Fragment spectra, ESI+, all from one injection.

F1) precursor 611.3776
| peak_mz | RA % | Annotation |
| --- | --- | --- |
| 109.100 | 29 | C8H13+ |
| 159.117 | 19 | C12H15+ |
| 201.163 | 20 | C15H21+ |
| 213.163 | 32 | C16H21+ |
| 215.179 | 23 | C16H23+ |
| 251.173 | 16 |  |
| 253.193 | 60 | C19H25+ |
| 254.198 | 16 |  |
| 255.203 | 46 |  |
| 271.201 | 33 |  |
| 281.208 | 17 | C17H29O3+ |
| 281.231 | 22 |  |
| 363.300 | 89 |  |
| 364.301 | 28 |  |
| 365.319 | 73 | C27H41+ |
| 366.323 | 22 |  |
| 381.312 | 83 | C27H41O+ |
| 382.319 | 29 |  |
| 383.327 | 100 | C27H43O+ |
| 384.332 | 25 |  |
| 399.326 | 28 | C27H43O2+ |
| 401.342 | 19 | C27H45O2+ |
ID: Best ion formula, uncertain: C33H55O10+. RT = 5.2 min

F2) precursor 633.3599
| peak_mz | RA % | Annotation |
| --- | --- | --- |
| 199.018 | 14 |  |
| 217.031 | 18 | C6H10NaO7+ |
| 383.324 | 5 | C25H44NaO+ |
| 384.328 | 4 |  |
| 417.291 | 7 |  |
| 417.321 | 6 | C23H45O6+ |
| 437.303 | 8 | C27H42NaO3+ |
| 439.316 | 6 |  |
| 455.314 | 11 |  |
| 457.326 | 100 | C27H46NaO4+ |
| 458.327 | 33 |  |
| 459.346 | 14 |  |
ID: Best ion formula, uncertain: C33H54NaO10+. RT = 5.2 min

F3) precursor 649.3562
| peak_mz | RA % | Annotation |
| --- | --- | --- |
| 184.070 | 5 |  |
| 217.029 | 16 |  |
| 377.321 | 4 |  |
| 453.328 | 24 |  |
| 454.336 | 5 |  |
| 471.345 | 35 |  |
| 472.339 | 10 |  |
| 473.175 | 5 |  |
| 473.321 | 100 | C27H46NaO5+ |
| 474.329 | 31 |  |
| 475.322 | 12 |  |
| 647.381 | 8 |  |
| 649.353 | 13 | C33H54NaO11+ precursor |
ID: Best ion formula, uncertain: C33H54NaO11+. RT = 5.3 min

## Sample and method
Source given for the study: animalia
Acquired on: maXis
Preparation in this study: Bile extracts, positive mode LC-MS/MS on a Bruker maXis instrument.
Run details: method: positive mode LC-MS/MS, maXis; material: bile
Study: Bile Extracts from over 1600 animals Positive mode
